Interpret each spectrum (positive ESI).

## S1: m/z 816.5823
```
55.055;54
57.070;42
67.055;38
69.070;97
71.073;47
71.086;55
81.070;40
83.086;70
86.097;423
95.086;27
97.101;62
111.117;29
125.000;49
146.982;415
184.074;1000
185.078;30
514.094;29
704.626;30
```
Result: Low-mass fragments fit 97.101 C7H13+, 86.097 C5H12N+, 83.086 C6H11+, 71.086 C5H11+, 69.070 C5H9+, 55.055 C4H7+. Elutes at 343 s.

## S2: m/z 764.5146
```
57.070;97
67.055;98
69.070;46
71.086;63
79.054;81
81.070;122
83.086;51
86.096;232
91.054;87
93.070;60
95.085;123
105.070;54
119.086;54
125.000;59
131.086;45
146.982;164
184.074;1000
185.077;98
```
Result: Low-mass fragments fit 119.086 C9H11+, 105.070 C8H9+, 95.085 C7H11+, 93.070 C7H9+, 91.054 C7H7+, 86.096 C5H12N+, 83.086 C6H11+, 81.070 C6H9+, 79.054 C6H7+, 71.086 C5H11+, 67.055 C5H7+, 57.070 C4H9+. Elutes at 344 s.

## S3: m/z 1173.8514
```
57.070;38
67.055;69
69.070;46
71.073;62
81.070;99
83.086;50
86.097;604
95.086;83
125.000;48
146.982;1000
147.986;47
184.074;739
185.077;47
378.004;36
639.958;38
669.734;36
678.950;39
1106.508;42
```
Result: Low-mass fragments fit 95.086 C7H11+, 86.097 C5H12N+, 81.070 C6H9+, 67.055 C5H7+. Elutes at 377 s.

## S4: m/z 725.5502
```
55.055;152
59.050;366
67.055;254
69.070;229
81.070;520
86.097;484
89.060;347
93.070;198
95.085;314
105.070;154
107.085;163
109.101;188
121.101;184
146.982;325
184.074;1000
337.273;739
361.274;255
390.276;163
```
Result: Low-mass fragments fit 121.101 C9H13+, 109.101 C8H13+, 107.085 C8H11+, 105.070 C8H9+, 95.085 C7H11+, 93.070 C7H9+, 89.060 C4H9O2+, 86.097 C5H12N+, 81.070 C6H9+, 69.070 C5H9+, 67.055 C5H7+, 59.050 C3H7O+, 55.055 C4H7+. Elutes at 404 s.

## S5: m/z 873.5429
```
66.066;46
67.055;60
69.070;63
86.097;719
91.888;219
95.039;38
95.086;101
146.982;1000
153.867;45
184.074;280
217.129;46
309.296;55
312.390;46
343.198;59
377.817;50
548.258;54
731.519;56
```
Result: Low-mass fragments fit 95.086 C7H11+, 86.097 C5H12N+, 69.070 C5H9+, 67.055 C5H7+. Elutes at 408 s.

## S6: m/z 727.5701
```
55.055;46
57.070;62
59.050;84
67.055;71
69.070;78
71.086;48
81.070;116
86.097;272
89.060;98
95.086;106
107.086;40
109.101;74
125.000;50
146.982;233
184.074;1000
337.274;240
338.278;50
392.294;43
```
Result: Best ion formula, uncertain: C39H81N2NaO6P+. Elutes at 417 s.
Peaks: 55.055 C4H7+; 57.070 C4H9+; 59.050 C3H7O+; 67.055 C5H7+; 69.070 C5H9+; 71.086 C5H11+; 81.070 C6H9+; 86.097 C5H12N+; 95.086 C7H11+; 109.101 C8H13+; 146.982 C2H5NaO4P+

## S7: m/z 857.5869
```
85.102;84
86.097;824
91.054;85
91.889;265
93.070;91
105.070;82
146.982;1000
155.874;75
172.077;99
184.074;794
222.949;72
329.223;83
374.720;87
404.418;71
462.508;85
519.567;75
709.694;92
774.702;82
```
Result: Probably PC 40:6, C48H84NO8P, as [M+Na]+. The selected precursor is its M+1 isotope peak. Elutes at 427 s.

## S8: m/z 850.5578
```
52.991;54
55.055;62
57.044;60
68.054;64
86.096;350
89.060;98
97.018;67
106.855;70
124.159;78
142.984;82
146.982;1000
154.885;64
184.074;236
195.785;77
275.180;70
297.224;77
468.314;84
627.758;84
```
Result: Low-mass fragments fit 89.060 C4H9O2+, 86.096 C5H12N+, 55.055 C4H7+. Elutes at 435 s.

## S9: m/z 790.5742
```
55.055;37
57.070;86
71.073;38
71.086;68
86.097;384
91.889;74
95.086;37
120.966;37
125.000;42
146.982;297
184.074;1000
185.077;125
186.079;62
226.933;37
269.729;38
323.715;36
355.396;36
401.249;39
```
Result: Best ion formula, uncertain: C44H82NNaO7P+. Class: Glycerophospholipids. Elutes at 457 s.
Peaks: 57.070 C4H9+; 71.086 C5H11+; 86.097 C5H12N+; 146.982 C2H5NaO4P+

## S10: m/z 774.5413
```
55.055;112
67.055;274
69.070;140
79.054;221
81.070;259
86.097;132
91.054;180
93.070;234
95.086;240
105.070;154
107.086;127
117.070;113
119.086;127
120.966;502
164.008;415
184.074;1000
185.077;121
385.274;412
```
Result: Composition C45H77NO7P+; not identified further. Class: Glycerophospholipids. This scan alone may not settle the call. Elutes at 494 s.
Peaks: 55.055 C4H7+; 67.055 C5H7+; 69.070 C5H9+; 79.054 C6H7+; 81.070 C6H9+; 86.097 C5H12N+; 91.054 C7H7+; 93.070 C7H9+; 95.086 C7H11+; 105.070 C8H9+; 107.086 C8H11+; 117.070 C9H9+; 119.086 C9H11+; 184.074 C5H15NO4P+; 385.274 C25H37O3+

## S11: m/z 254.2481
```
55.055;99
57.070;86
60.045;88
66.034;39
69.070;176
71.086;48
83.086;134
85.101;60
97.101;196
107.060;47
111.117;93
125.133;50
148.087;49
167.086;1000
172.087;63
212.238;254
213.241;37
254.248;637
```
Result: Composition C16H32NO+; not identified further. Elutes at 495 s.

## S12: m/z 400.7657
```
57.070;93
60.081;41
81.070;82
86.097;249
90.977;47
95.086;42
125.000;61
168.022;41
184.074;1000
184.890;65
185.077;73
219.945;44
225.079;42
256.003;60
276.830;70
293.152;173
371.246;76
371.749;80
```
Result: Low-mass fragments fit 86.097 C5H12N+, 81.070 C6H9+, 57.070 C4H9+. Elutes at 502 s.

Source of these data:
Organism or sample type: Homo sapiens
Instrument: Q Exactive
Study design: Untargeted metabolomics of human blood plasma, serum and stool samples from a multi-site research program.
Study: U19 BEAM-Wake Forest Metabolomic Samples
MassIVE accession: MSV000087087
